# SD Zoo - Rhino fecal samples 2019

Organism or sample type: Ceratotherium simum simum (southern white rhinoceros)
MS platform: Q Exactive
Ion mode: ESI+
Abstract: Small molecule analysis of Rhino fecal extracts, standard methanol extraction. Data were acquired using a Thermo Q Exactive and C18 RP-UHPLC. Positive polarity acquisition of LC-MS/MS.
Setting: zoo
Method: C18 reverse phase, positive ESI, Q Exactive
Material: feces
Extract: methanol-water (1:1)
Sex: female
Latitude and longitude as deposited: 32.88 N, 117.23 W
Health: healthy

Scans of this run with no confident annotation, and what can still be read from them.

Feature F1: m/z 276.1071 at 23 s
84.0444 (25, C4H6NO+), 84.0808 (10, C5H10N+), 86.0966 (10, C5H12N+), 126.0548 (44, C6H8NO2+), 138.0548 (100, C7H8NO2+), 144.0654 (22, C6H10NO3+), 168.0653 (16, C8H10NO3+), 216.1225 (12), 230.1381 (17), 258.1331 (21)
Annotation: [M+H-H2O]+ of C11H19NO8; best candidate, uncertain: N-Acetylmuramic Acid, CC(=O)NC1C(O)OC(CO)C(O)C1OC(C)C(=O)O. Class: Organooxygen compounds. Confidence 0.69.
Ranked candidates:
N-Acetylmuramic Acid, CC(=O)NC1C(O)OC(CO)C(O)C1OC(C)C(=O)O as [M+H-H2O]+, p=0.69
CC(O)=NC1C2OCC(O2)C(O)C1OC(C)C(=O)O as [M+H]+, p=0.17
other, p=0.14

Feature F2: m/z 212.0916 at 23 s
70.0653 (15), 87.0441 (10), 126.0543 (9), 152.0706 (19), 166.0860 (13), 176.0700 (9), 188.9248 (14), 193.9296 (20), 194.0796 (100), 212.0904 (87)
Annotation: C10H14NO4+; most likely C10H13NO4 as [M+H]+. No structure assigned.

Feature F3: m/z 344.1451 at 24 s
67.0544 (2), 112.0504 (84, C4H6N3O+), 146.0925 (3), 161.0703 (9, C9H9N2O+), 178.0973 (100, C9H12N3O+), 179.1013 (6), 196.1078 (96, C9H14N3O2+), 197.1109 (4), 344.1474 (5, precursor)
Annotation: Tentative composition C14H22N3O7+. Another ion of the same compound would help confirm this. Confidence 0.76.

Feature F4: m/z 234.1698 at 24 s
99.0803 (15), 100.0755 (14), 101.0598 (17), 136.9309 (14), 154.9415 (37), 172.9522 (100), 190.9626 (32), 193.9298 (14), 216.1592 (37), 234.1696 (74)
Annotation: C11H24NO4+; most likely C11H23NO4 as [M+H]+. No structure assigned.

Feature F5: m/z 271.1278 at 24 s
70.0653 (14, C4H8N+), 84.0807 (15, C5H10N+), 101.0595 (11, C5H9O2+), 116.0702 (7, C5H10NO2+), 128.0705 (14, C6H10NO2+), 154.9415 (11), 172.9519 (16), 225.1227 (7, C11H17N2O3+), 252.9185 (15), 271.1290 (100, precursor)
Annotation: Tentative composition C12H19N2O5+. Class: Carboxylic acids and derivatives. A better scan would help confirm this. Confidence 0.88.

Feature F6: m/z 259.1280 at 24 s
70.0655 (14, C4H8N+), 84.0807 (52, C5H10N+), 114.0548 (16, C5H8NO2+), 116.0705 (16, C5H10NO2+), 128.0707 (14, C6H10NO2+), 130.0861 (19, C6H12NO2+), 144.1016 (21, C7H14NO2+), 146.0925 (14), 256.9399 (29), 259.1292 (100, precursor)
Annotation: Tentative composition C11H19N2O5+. Confidence 0.51.

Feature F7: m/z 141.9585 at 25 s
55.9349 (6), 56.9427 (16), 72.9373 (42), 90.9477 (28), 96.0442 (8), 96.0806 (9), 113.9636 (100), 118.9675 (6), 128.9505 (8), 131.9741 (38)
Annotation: Likely iron adduct ion: FeC3H4NO2+. Confidence 0.97.

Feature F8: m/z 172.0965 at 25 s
70.0654 (41, C4H8N+), 86.0603 (23, C4H8NO+), 88.0757 (59, C4H10NO+), 102.0551 (24, C4H8NO2+), 112.0756 (42, C6H10NO+), 130.0862 (95, C6H12NO2+), 136.9310 (34), 154.0860 (75, C8H12NO2+), 154.9415 (69), 172.0961 (100, precursor)
Annotation: C8H14NO3+; most likely C8H13NO3 as [M+H]+. No structure assigned. Confidence 0.83.

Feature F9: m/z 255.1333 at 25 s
70.0653 (9, C4H8N+), 84.0808 (10, C5H10N+), 87.0440 (8, C4H7O2+), 101.0597 (13, C5H9O2+), 140.0704 (10, C7H10NO2+), 155.0814 (10, C7H11N2O2+), 169.0966 (16, C8H13N2O2+), 208.0603 (8), 236.1288 (9), 255.1341 (100, precursor)
Annotation: Ion formula C12H19N2O4+; adduct and structure open. A better scan would help confirm this. Confidence 0.91.

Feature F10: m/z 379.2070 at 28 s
99.0440 (12, C5H7O2+), 100.0757 (41, C5H10NO+), 101.0597 (14, C5H9O2+), 117.0545 (29, C5H9O3+), 118.0862 (84, C5H12NO2+), 216.1228 (28, C10H18NO4+), 234.1335 (69, C10H20NO5+), 235.1388 (10), 244.1176 (18, C11H18NO5+), 379.2076 (100, precursor)
Annotation: C16H31N2O8+; most likely C16H30N2O8 as [M+H]+. No structure assigned. Confidence 0.86.

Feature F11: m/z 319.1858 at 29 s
86.0965 (4), 101.0595 (7, C5H9O2+), 126.0914 (8, C7H12NO+), 138.0912 (25, C8H12NO+), 156.1017 (26, C8H14NO2+), 174.1125 (100, C8H16NO3+), 175.1152 (6), 184.0967 (21, C9H14NO3+), 300.1785 (3), 319.1883 (50, precursor)
Annotation: Tentative composition C14H27N2O6+. Another ion of the same compound would help confirm this. Confidence 0.63.

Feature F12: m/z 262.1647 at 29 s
60.0449 (6, C2H6NO+), 84.0809 (8, C5H10N+), 86.0965 (16, C5H12N+), 142.9384 (6), 164.9196 (19), 208.1333 (9, C12H18NO2+), 216.1230 (7, C10H18NO4+), 243.0799 (18), 244.1541 (11, C12H22NO4+), 262.1650 (100, precursor)
Annotation: C12H24NO5+; most likely C12H23NO5 as [M+H]+. No structure assigned. Confidence 0.71.

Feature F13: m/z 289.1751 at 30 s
72.0810 (5, C4H10N+), 98.0964 (13, C6H12N+), 100.0759 (4, C5H10NO+), 101.0597 (12, C5H9O2+), 126.0912 (48, C7H12NO+), 130.0865 (5, C6H12NO2+), 142.0866 (4, C7H12NO2+), 144.1019 (100, C7H14NO2+), 154.0860 (52, C8H12NO2+), 289.1759 (33, precursor)
Annotation: Tentative composition C13H25N2O5+. Confidence 0.51.

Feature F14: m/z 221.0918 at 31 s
72.0448 (11, C3H6NO+), 90.0549 (100, C3H8NO2+), 103.0752 (13), 116.0342 (14, C4H6NO3+), 124.0757 (13, C7H10NO+), 142.0858 (10), 184.0964 (21), 202.1066 (30), 202.1431 (13), 221.0914 (30, precursor)
Annotation: C11H13N2O3+; most likely C11H12N2O3 as [M+H]+. No structure assigned. A better scan would help confirm this. Confidence 0.78.
Ranked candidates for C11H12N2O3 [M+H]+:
5-hydroxy-l-tryptophan, NC(Cc1c[nH]c2ccc(O)cc12)C(=O)O, p=0.15
other, p=0.85

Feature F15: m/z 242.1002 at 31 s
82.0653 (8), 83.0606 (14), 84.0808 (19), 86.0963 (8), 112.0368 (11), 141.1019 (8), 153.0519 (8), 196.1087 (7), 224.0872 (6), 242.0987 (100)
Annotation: Ion formula C9H17NNaO5+; adduct and structure open. A better scan would help confirm this.

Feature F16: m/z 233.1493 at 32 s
56.0499 (12, C3H6N+), 74.0602 (100, C3H8NO+), 86.0964 (30, C5H12N+), 101.0708 (6, C4H9N2O+), 132.1017 (36, C6H14NO2+), 160.0972 (9, C7H14NO3+), 187.0871 (9), 187.1440 (28, C9H19N2O2+), 188.0726 (7), 233.1496 (14, precursor)
Annotation: C10H21N2O4+; most likely C10H20N2O4 as [M+H]+. No structure assigned. Class: Carboxylic acids and derivatives. Confidence 0.97.
Ranked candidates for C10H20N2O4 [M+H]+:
Threonylleucine, CC(C)CC(NC(=O)C(N)C(C)O)C(=O)O, p=0.30
Thr-Ile, CCC(C)C(NC(=O)C(N)C(C)O)C(=O)O, p=0.10
other, p=0.60

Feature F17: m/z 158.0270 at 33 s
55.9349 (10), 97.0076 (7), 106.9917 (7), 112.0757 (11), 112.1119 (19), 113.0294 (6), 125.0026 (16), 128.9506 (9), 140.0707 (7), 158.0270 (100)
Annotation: Tentative composition C6H8NO2S+. This spectrum alone may not be enough to confirm it.

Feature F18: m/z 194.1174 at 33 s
58.0656 (16, C3H8N+), 84.9597 (4), 107.0490 (2), 113.9639 (4), 135.0439 (58, C8H7O2+), 136.0472 (3), 170.9010 (2), 170.9133 (9), 188.9244 (27), 194.1174 (100, precursor)
Annotation: [M]+ of C11H16NO2; best candidate, uncertain: (4-carboxyphenyl)methyl-trimethylazanium, C[N+](C)(C)Cc1ccc(C(=O)O)cc1. Class: Benzene and substituted derivatives. Confidence 0.67.
Ranked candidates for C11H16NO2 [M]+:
(4-carboxyphenyl)methyl-trimethylazanium, C[N+](C)(C)Cc1ccc(C(=O)O)cc1, p=0.67
(3-carboxyphenyl)methyl-trimethylazanium, C[N+](C)(C)Cc1cccc(C(=O)O)c1, p=0.03
other, p=0.30

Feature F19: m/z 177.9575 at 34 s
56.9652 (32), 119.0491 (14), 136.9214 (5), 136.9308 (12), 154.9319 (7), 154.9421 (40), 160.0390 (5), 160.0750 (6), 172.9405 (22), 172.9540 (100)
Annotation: Reads as inorganic or metal-containing ion. Confidence 0.80.

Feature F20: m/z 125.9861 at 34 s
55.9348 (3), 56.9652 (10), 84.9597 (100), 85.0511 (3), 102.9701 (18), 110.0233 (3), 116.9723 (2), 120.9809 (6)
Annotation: Likely calcium adduct ion: CaC3H4NO2+. Confidence 0.65.

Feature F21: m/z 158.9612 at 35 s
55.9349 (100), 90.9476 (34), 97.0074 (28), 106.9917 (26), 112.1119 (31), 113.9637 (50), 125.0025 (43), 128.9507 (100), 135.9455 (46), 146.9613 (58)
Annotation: Reads as inorganic or metal-containing ion. Confidence 0.80.

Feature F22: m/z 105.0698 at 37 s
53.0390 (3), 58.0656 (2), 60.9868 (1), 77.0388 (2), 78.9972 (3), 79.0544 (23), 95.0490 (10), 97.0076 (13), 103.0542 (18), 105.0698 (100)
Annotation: Ion formula C8H9+; adduct and structure open.

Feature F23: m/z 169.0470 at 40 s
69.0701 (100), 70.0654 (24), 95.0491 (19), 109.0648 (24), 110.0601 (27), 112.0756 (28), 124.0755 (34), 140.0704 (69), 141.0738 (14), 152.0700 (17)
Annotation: Fragments with one fitting formula: 69.0701 C5H9+.

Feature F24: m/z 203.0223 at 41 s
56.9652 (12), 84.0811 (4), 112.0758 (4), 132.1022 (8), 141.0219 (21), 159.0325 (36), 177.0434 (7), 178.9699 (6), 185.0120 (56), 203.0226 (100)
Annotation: Likely calcium adduct ion: CaC6H11O5+. Confidence 0.80.

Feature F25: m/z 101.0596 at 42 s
55.0547 (100, C4H7+), 56.0581 (2), 56.9651 (3), 59.0495 (27, C3H7O+), 72.9374 (9), 78.9971 (3), 83.0491 (17, C5H7O+), 90.9477 (3), 97.0076 (12), 101.0596 (28, precursor)
Annotation: [M+H]+ of C5H8O2; best candidate, uncertain: 5-valerolactone, O=C1CCCCO1. Class: Lactones. Confidence 0.64.
Ranked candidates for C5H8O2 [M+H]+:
5-valerolactone, O=C1CCCCO1, p=0.64
Gamma-Valerolactone, CC1CCC(=O)O1, p=0.05
other, p=0.31

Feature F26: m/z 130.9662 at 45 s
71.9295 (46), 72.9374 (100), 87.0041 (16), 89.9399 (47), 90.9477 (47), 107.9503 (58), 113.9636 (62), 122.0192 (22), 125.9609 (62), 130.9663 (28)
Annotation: Reads as inorganic or metal-containing ion. Confidence 0.80.

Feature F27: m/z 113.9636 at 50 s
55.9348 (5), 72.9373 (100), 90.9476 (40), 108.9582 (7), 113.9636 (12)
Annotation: Reads as inorganic or metal-containing ion. Confidence 0.80.

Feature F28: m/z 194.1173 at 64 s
58.0655 (20, C3H8N+), 64.9776 (1), 84.9595 (4), 107.0489 (3, C7H7O+), 135.0438 (61, C8H7O2+), 136.0474 (2), 170.9133 (3), 188.9249 (7), 194.1173 (100, precursor)
Annotation: [M]+ of C11H16NO2; best candidate, uncertain: (4-carboxyphenyl)methyl-trimethylazanium, C[N+](C)(C)Cc1ccc(C(=O)O)cc1. Confidence 0.56.
Ranked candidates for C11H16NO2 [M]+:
(4-carboxyphenyl)methyl-trimethylazanium, C[N+](C)(C)Cc1ccc(C(=O)O)cc1, p=0.56
(3-carboxyphenyl)methyl-trimethylazanium, C[N+](C)(C)Cc1cccc(C(=O)O)c1, p=0.06
other, p=0.38

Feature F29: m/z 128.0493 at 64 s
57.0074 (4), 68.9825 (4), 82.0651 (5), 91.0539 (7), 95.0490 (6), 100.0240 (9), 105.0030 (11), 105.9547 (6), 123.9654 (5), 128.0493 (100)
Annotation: Tentative composition C9H6N+. Another ion of the same compound would help confirm this.

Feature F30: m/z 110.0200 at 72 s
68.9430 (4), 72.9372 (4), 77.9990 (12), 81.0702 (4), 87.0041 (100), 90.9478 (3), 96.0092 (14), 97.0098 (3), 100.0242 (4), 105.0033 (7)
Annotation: Likely magnesium adduct ion: MgC2H4N3O+. Confidence 0.92.

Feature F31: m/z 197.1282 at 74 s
80.9579 (3), 84.0808 (29, C5H10N+), 130.0859 (10, C6H12NO2+ (*CCCCC(N)C(=O)O)), 134.0964 (100, C9H12N+), 159.9445 (3), 197.1283 (21, precursor)
Annotation: [M+H]+ of C10H16N2O2, probably alpha-Amino-1H-pyrrole-1-hexanoic acid, NC(CCCCn1cccc1)C(=O)O. Class: Carboxylic acids and derivatives. Confidence 0.72.
Ranked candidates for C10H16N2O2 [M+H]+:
alpha-Amino-1H-pyrrole-1-hexanoic acid, NC(CCCCn1cccc1)C(=O)O, p=0.72
other, p=0.28

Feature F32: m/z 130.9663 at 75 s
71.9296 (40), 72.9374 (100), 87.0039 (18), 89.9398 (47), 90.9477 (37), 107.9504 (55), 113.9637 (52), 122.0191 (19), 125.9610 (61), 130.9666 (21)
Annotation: Reads as inorganic or metal-containing ion. Confidence 0.80.

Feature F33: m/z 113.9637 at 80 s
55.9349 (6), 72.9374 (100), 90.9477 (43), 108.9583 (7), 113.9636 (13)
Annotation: Reads as inorganic or metal-containing ion. Confidence 0.80.

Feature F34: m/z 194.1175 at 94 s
58.0656 (15, C3H8N+), 84.9597 (5), 107.0492 (3, C7H7O+), 135.0440 (63, C8H7O2+), 136.0475 (3), 188.9240 (2), 194.1175 (100, precursor)
Annotation: [M]+ of C11H16NO2; best candidate, uncertain: (4-carboxyphenyl)methyl-trimethylazanium, C[N+](C)(C)Cc1ccc(C(=O)O)cc1. Confidence 0.57.
Ranked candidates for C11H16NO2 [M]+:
(4-carboxyphenyl)methyl-trimethylazanium, C[N+](C)(C)Cc1ccc(C(=O)O)cc1, p=0.57
(3-carboxyphenyl)methyl-trimethylazanium, C[N+](C)(C)Cc1cccc(C(=O)O)c1, p=0.06
other, p=0.37
